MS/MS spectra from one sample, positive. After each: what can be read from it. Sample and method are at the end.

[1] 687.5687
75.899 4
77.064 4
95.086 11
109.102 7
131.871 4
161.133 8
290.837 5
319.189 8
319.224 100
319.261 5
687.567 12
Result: Ion formula probably C45H76NaO3+. A better scan would help confirm this. Retention 25.1 min.

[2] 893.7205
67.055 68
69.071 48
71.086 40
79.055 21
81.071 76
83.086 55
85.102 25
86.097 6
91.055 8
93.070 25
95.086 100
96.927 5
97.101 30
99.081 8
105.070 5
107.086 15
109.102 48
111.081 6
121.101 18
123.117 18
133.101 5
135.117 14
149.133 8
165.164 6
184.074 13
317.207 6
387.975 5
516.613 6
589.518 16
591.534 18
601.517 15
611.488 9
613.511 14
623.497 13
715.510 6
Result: Ion C55H98NaO7+, likely [M+Na]+ of C55H98O7; structure open. Retention 25.0 min.
Fragment ions: 611.488 C34H68NaO7+; 601.517 C37H70NaO4+; 591.534 C36H72NaO4+; 589.518 C36H70NaO4+; 184.074 C9H12O4+•; 165.164 C12H21+; 149.133 C11H17+; 135.117 C10H15+; 133.101 C10H13+; 123.117 C9H15+; 121.101 C9H13+; 111.081 C7H11O+; 109.102 C8H13+; 107.086 C8H11+; 105.070 C8H9+; 99.081 C6H11O+; 97.101 C7H13+; 95.086 C7H11+; 93.070 C7H9+; 91.055 C7H7+; 85.102 C6H13+; 83.086 C6H11+; 81.071 C6H9+; 79.055 C6H7+; 71.086 C5H11+; 69.071 C5H9+; 67.055 C5H7+

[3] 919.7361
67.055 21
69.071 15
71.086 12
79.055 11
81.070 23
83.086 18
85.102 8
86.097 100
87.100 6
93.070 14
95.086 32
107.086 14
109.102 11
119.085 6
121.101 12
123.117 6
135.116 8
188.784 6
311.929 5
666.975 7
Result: By mass alone: 121.101 C9H13+, 109.102 C8H13+, 107.086 C8H11+, 95.086 C7H11+, 93.070 C7H9+, 86.097 C5H12N+, 85.102 C6H13+, 83.086 C6H11+, 81.070 C6H9+, 79.055 C6H7+, 71.086 C5H11+, 67.055 C5H7+. Retention 25.6 min.

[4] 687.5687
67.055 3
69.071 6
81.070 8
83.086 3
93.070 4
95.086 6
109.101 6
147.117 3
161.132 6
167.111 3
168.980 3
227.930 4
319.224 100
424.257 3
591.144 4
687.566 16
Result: Ion formula probably C45H76NaO3+. Retention 25.2 min.

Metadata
Organism or sample type: Homo sapiens
Instrument: Q Exactive Plus
Study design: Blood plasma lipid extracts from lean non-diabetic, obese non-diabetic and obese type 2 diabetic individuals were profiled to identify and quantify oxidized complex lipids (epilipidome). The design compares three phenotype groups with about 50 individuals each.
This injection: clinical group: lean, no diabetes; extract: MTBE/methanol; material: blood plasma
Data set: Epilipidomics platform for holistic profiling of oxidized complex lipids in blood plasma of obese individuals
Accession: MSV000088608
